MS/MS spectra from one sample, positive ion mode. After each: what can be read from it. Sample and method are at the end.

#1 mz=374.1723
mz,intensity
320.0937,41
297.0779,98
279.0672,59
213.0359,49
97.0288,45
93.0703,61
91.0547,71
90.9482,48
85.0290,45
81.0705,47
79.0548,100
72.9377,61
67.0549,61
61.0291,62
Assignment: Low-mass fragments fit 97.0288 C5H5O2+, 93.0703 C7H9+, 91.0547 C7H7+, 85.0290 C4H5O2+, 81.0705 C6H9+, 79.0548 C6H7+, 67.0549 C5H7+, 61.0291 C2H5O2+. Formula: undetermined. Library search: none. Retention time: 1040 s.

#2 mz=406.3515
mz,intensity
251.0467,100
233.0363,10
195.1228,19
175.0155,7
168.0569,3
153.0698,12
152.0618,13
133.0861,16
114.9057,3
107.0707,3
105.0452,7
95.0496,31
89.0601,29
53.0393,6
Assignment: Low-mass fragments fit 133.0861 C6H13O3+, 105.0452 C6H5N2+, 95.0496 C6H7O+, 89.0601 C4H9O2+, 53.0393 C4H5+. Formula: undetermined. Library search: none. Retention time: 1063 s.

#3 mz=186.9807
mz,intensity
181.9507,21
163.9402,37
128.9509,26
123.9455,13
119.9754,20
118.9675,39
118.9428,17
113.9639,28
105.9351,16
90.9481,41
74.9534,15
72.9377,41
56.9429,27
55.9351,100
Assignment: Likely inorganic or metal-containing ion. Retention time: 1395 s.

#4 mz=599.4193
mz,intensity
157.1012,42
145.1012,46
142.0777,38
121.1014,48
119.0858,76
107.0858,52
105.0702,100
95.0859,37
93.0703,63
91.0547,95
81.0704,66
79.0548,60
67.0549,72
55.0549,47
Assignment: Low-mass fragments fit 157.1012 C12H13+, 145.1012 C11H13+, 121.1014 C9H13+, 119.0858 C9H11+, 107.0858 C8H11+, 105.0702 C8H9+, 95.0859 C7H11+, 93.0703 C7H9+, 91.0547 C7H7+, 81.0704 C6H9+, 79.0548 C6H7+, 67.0549 C5H7+, 55.0549 C4H7+. Ranked ion formulas (unconfirmed): C39H55N2O3+ 0.39. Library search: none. Retention time: 955 s.

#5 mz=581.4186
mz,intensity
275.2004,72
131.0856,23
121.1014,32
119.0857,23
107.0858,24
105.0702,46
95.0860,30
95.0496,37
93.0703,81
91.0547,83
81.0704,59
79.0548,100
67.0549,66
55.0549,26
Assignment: Ranked ion formulas (unconfirmed): C37H57O5+ 0.84. Assuming C37H57O5+: peaks explained: 275.2004 C18H27O2+, 131.0856 C10H11+, 121.1014 C9H13+, 119.0857 C9H11+, 107.0858 C8H11+, 105.0702 C8H9+, 95.0860 C7H11+, 95.0496 C6H7O+, 93.0703 C7H9+, 91.0547 C7H7+, 81.0704 C6H9+, 79.0548 C6H7+, 67.0549 C5H7+, 55.0549 C4H7+. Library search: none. Retention time: 1114 s.

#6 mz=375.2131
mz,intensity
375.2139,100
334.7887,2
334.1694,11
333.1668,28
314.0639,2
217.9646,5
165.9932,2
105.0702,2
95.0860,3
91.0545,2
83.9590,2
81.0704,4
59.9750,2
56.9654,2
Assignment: C20H32NaO5+; most likely C20H32O5 as [M+Na]+. No structure assigned. Retention time: 964 s.
Assigned peaks: 375.2139 = precursor; 333.1668 = C17H26NaO5+ (C3H6 lost); 105.0702 = C8H9+; 95.0860 = C7H11+; 91.0545 = C7H7+; 81.0704 = C6H9+

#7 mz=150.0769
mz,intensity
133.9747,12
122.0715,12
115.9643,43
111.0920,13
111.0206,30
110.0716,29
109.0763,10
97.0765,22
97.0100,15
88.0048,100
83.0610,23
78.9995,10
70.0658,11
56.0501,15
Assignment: Low-mass fragments fit 122.0715 C6H8N3+, 111.0920 C6H11N2+, 97.0765 C5H9N2+, 83.0610 C4H7N2+, 70.0658 C4H8N+, 56.0501 C3H6N+. Formula: undetermined. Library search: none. Retention time: 1361 s.

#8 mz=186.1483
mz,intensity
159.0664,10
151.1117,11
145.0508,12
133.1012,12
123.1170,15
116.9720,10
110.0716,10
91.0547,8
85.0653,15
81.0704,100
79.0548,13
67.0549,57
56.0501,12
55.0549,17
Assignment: C10H20NO2+; most likely C10H19NO2 as [M+H]+. No structure assigned. Retention time: 1037 s.
Structure candidates for C10H19NO2 [M+H]+, most likely first: Atagabalin, CC1CC(CN)(CC(=O)O)CC1C (14%); 9-oxodecanamide, CC(=O)CCCCCCCC(N)=O (10%); 10-aminodec-4-enoic acid, NCCCCCC=CCCC(=O)O (5%); not listed (71%)
Assigned peaks: 151.1117 = C10H15O+ (H2O + NH3 lost); 133.1012 = C10H13+ (2 H2O + NH3 lost); 123.1170 = C9H15+ (CH5NO2 lost); 91.0547 = C7H7+ (C3H13NO2 lost); 85.0653 = C5H9O+; 81.0704 = C6H9+; 79.0548 = C6H7+; 67.0549 = C5H7+; 56.0501 = C3H6N+; 55.0549 = C4H7+

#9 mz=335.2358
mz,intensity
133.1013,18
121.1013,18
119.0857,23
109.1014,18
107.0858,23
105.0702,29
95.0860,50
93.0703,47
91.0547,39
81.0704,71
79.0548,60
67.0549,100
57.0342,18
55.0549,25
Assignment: Ranked ion formulas (unconfirmed): C24H31O+ 0.85. Assuming C24H31O+: fragments: 133.1013 C10H13+, 121.1013 C9H13+, 119.0857 C9H11+, 109.1014 C8H13+, 107.0858 C8H11+, 105.0702 C8H9+, 95.0860 C7H11+, 93.0703 C7H9+, 91.0547 C7H7+, 81.0704 C6H9+, 79.0548 C6H7+, 67.0549 C5H7+, 57.0342 C3H5O+, 55.0549 C4H7+. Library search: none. Retention time: 973 s.

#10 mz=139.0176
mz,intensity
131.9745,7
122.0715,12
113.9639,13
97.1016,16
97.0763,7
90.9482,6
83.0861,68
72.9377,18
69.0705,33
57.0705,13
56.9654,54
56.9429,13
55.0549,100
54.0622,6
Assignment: Low-mass fragments fit 55.0549 C4H7+. Formula: undetermined. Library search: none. Retention time: 957 s.

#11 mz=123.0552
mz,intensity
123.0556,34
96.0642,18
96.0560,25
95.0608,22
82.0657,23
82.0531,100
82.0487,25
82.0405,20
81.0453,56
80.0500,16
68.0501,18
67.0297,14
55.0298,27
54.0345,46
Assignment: C6H7N2O+; most likely C6H6N2O as [M+H]+. No structure assigned. Retention time: 1333 s.
Assigned peaks: 123.0556 = precursor; 95.0608 = C5H7N2+ (CO lost); 81.0453 = C4H5N2+ (C2H2O lost); 80.0500 = C5H6N+ (HNCO lost); 68.0501 = C4H6N+ (C2HNO lost); 67.0297 = C3H3N2+ (C3H4O lost); 55.0298 = C2H3N2+ (C4H4O lost); 54.0345 = C3H4N+ (C3H3NO lost)

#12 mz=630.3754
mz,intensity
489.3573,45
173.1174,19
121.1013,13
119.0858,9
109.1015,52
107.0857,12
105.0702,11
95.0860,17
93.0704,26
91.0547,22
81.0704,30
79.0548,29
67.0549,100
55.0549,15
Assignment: Precursor loses C2H8NO4P to 489.3573. Ranked ion formulas (unconfirmed): C32H57NO9P+ 0.61. The first would be C32H56NO9P as [M+H]+. Assuming C32H57NO9P+: fragments: 489.3573 C30H49O5+, 173.1174 C9H17O3+, 121.1013 C9H13+, 119.0858 C9H11+, 109.1015 C8H13+, 107.0857 C8H11+, 105.0702 C8H9+, 95.0860 C7H11+, 93.0704 C7H9+, 91.0547 C7H7+, 81.0704 C6H9+, 79.0548 C6H7+, 67.0549 C5H7+, 55.0549 C4H7+. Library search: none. Retention time: 995 s.

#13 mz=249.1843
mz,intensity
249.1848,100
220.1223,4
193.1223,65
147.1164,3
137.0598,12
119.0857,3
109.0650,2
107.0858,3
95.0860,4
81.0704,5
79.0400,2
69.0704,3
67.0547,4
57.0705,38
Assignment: Likely 3',5'-Bis(tert-butyl)-4'-hydroxyacetophenone, CC(=O)c1cc(C(C)(C)C)c(O)c(C(C)(C)C)c1 (C16H24O2, [M+H]+). Retention time: 947 s.
Structure candidates for C16H24O2 [M+H]+, most likely first: 3',5'-Bis(tert-butyl)-4'-hydroxyacetophenone, CC(=O)c1cc(C(C)(C)C)c(O)c(C(C)(C)C)c1 (73%); 1-(3,5-ditert-butyl-2-hydroxyphenyl)ethanone, CC(=O)c1cc(C(C)(C)C)cc(C(C)(C)C)c1O (3%); 7-tert-butyl-2,2,8-trimethyl-3,4-dihydrochromen-6-ol, Cc1c2c(cc(O)c1C(C)(C)C)CCC(C)(C)O2 (3%); not listed (21%)
Assigned peaks: 249.1848 = precursor; 193.1223 = C12H17O2+ (C4H8 lost); 147.1164 = C11H15+; 137.0598 = C8H9O2+; 119.0857 = C9H11+; 107.0858 = C8H11+; 95.0860 = C7H11+; 81.0704 = C6H9+; 69.0704 = C5H9+; 67.0547 = C5H7+; 57.0705 = C4H9+

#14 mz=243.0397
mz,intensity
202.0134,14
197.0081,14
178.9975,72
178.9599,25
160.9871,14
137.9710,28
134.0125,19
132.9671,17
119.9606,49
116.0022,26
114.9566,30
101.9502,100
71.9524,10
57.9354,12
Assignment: Likely inorganic or metal-containing ion. Retention time: 1417 s.

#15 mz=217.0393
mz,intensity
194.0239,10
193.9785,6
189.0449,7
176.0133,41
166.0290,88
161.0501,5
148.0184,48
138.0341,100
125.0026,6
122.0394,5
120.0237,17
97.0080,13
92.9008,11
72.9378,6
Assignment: Ranked ion formulas (unconfirmed): C6H9N4O3S+ 0.16. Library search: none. Retention time: 1409 s.

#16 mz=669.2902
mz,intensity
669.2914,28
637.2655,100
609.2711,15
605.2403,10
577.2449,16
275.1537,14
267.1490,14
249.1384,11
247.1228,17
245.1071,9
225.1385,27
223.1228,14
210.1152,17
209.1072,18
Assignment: C37H41N4O8+; most likely C37H40N4O8 as [M+H]+. No structure assigned. Retention time: 1172 s.
Structure candidates for C37H40N4O8 [M+H]+, most likely first: CCC1=C(C)C2=Cc3[nH]c(c(C)c3C(C)=O)C=C3N=C(C(=C(O)C(=O)OC)C4=NC(=CC1=N2)C(C)=C4C(=O)OC)C(CCC(=O)OC)C3C (26%); not listed (74%)
Assigned peaks: 669.2914 = precursor; 637.2655 = C36H37N4O7+ (CH4O lost); 609.2711 = C35H37N4O6+ (C2H4O2 lost); 605.2403 = C35H33N4O6+ (C2H8O2 lost); 577.2449 = C34H33N4O5+ (C3H8O3 lost); 267.1490 = C17H19N2O+; 249.1384 = C17H17N2+; 247.1228 = C17H15N2+; 245.1071 = C17H13N2+; 225.1385 = C15H17N2+; 223.1228 = C15H15N2+; 210.1152 = C14H14N2+•; 209.1072 = C14H13N2+

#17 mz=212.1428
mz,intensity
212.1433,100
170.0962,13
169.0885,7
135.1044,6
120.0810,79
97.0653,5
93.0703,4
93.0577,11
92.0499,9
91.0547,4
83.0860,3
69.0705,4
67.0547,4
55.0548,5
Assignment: [M+H]+ of C15H17N; best candidate, uncertain: N-phenyl-4-propan-2-ylaniline, CC(C)c1ccc(Nc2ccccc2)cc1. Retention time: 999 s.
Structure candidates for C15H17N [M+H]+, most likely first: N-phenyl-4-propan-2-ylaniline, CC(C)c1ccc(Nc2ccccc2)cc1 (64%); not listed (36%)
Assigned peaks: 212.1433 = precursor; 170.0962 = C12H12N+ (C3H6 lost); 120.0810 = C8H10N+ (C7H8 lost); 93.0703 = C7H9+; 93.0577 = C6H7N+•; 92.0499 = C6H6N+; 91.0547 = C7H7+; 69.0705 = C5H9+; 67.0547 = C5H7+; 55.0548 = C4H7+

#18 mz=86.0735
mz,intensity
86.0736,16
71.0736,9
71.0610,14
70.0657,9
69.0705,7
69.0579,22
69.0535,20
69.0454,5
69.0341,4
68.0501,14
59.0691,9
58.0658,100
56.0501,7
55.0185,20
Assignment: Low-mass fragments fit 71.0610 C3H7N2+, 69.0705 C5H9+, 69.0454 C3H5N2+, 58.0658 C3H8N+, 56.0501 C3H6N+. Formula: undetermined. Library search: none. Retention time: 1125 s.

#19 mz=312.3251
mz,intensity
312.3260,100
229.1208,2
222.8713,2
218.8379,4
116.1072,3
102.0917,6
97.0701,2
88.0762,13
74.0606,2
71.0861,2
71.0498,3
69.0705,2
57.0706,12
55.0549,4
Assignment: [M+H]+ of C20H41NO; a weak lead is Icosanamide, CCCCCCCCCCCCCCCCCCCC(N)=O or something close to it. Retention time: 1152 s.
Structure candidates for C20H41NO [M+H]+, most likely first: Icosanamide, CCCCCCCCCCCCCCCCCCCC(N)=O (18%); not listed (82%)
Assigned peaks: 312.3260 = precursor; 116.1072 = C6H14NO+; 102.0917 = C5H12NO+; 88.0762 = C4H10NO+; 74.0606 = C3H8NO+; 71.0861 = C5H11+; 71.0498 = C4H7O+; 69.0705 = C5H9+; 57.0706 = C4H9+; 55.0549 = C4H7+

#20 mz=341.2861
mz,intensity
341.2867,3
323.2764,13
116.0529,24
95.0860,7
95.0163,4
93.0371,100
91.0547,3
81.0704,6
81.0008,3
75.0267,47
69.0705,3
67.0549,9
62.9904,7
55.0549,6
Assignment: Precursor loses H2O to 323.2764. Low-mass fragments fit 95.0860 C7H11+, 81.0704 C6H9+, 67.0549 C5H7+, 55.0549 C4H7+. Ranked ion formulas (unconfirmed): C21H41OS+ 0.45. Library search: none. Retention time: 1018 s.

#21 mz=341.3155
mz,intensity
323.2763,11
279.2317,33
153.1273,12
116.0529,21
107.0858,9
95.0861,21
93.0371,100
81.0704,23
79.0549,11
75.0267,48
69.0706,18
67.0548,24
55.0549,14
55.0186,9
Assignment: Low-mass fragments fit 107.0858 C8H11+, 95.0861 C7H11+, 81.0704 C6H9+, 79.0549 C6H7+, 69.0706 C5H9+, 67.0548 C5H7+, 55.0549 C4H7+, 55.0186 C3H3O+. Formula: undetermined. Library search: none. Retention time: 951 s.

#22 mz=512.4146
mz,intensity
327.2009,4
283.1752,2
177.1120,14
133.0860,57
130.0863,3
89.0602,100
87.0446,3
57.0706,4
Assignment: [M+NH4]+ of C26H54O8; a weak lead is Dodecylheptaglycol, CCCCCCCCCCCCOCCOCCOCCOCCOCCOCCOCCO or something close to it. Retention time: 1057 s.
Structure candidates for C26H54O8 [M+NH4]+, most likely first: Dodecylheptaglycol, CCCCCCCCCCCCOCCOCCOCCOCCOCCOCCOCCO (34%); not listed (66%)
Assigned peaks: 177.1120 = C8H17O4+; 133.0860 = C6H13O3+; 89.0602 = C4H9O2+

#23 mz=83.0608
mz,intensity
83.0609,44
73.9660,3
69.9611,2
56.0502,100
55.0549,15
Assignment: Precursor loses HCN to 56.0502. Low-mass fragments fit 56.0502 C3H6N+, 55.0549 C4H7+. Formula: undetermined. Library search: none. Retention time: 966 s.

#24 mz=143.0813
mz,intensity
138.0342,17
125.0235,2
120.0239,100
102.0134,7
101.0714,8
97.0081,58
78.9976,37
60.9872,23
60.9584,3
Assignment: Tentative composition C6H11N2O2+. Some main peaks are unassigned, so the spectrum may be mixed. Retention time: 1424 s.

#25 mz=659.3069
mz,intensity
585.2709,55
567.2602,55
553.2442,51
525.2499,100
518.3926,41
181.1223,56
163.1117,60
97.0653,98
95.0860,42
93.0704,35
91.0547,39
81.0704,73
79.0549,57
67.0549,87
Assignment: Low-mass fragments fit 97.0653 C6H9O+, 95.0860 C7H11+, 93.0704 C7H9+, 91.0547 C7H7+, 81.0704 C6H9+, 79.0549 C6H7+, 67.0549 C5H7+. Ranked ion formulas (unconfirmed): C35H47O12+ 0.22. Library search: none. Retention time: 985 s.

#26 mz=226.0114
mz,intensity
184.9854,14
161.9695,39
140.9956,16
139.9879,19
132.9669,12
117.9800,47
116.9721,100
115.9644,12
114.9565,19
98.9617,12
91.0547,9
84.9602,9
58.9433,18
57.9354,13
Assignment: Likely inorganic or metal-containing ion. Retention time: 998 s.

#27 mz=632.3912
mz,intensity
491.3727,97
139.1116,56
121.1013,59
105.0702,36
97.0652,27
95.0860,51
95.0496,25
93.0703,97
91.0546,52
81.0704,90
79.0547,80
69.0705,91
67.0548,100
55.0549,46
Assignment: Low-mass fragments fit 121.1013 C9H13+, 105.0702 C8H9+, 97.0652 C6H9O+, 95.0860 C7H11+, 95.0496 C6H7O+, 93.0703 C7H9+, 91.0546 C7H7+, 81.0704 C6H9+, 79.0547 C6H7+, 69.0705 C5H9+, 67.0548 C5H7+, 55.0549 C4H7+. Ranked ion formulas (unconfirmed): C32H59NO9P+ 0.40. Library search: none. Retention time: 946 s.

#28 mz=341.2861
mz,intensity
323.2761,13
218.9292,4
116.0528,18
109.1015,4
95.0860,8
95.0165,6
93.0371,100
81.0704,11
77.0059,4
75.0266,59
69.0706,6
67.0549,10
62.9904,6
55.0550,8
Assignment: Precursor loses H2O to 323.2761. Ranked ion formulas (unconfirmed): C21H41OS+ 0.59. Assuming C21H41OS+: peaks explained: 109.1015 C8H13+, 95.0860 C7H11+, 93.0371 C3H9OS+, 81.0704 C6H9+, 77.0059 C2H5OS+, 75.0266 C3H7S+, 69.0706 C5H9+, 67.0549 C5H7+, 62.9904 CH3OS+, 55.0550 C4H7+. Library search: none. Retention time: 976 s.

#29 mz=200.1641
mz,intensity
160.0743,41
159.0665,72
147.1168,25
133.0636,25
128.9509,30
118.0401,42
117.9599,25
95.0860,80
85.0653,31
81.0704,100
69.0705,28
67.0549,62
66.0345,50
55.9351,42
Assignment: Tentative composition C11H22NO2+. This spectrum alone may not be enough to confirm it. Retention time: 1030 s.
Assigned peaks: 147.1168 = C11H15+ (2 H2O + NH3 lost); 95.0860 = C7H11+; 85.0653 = C5H9O+; 81.0704 = C6H9+; 69.0705 = C5H9+; 67.0549 = C5H7+; 66.0345 = C4H4N+

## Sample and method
Species: Arabidopsis thaliana
Acquired on: Q Exactive
This injection: material: leaves; time: 1 h after wounding; genotype: sulfotransferase 2a mutant; extract: methanol-water (1:1); setting: ambient light; method: C18 reverse phase, positive ESI, Q Exactive; treatment: wounding
Project: Athaliana WT mutant 0-6h positive mode
Accession: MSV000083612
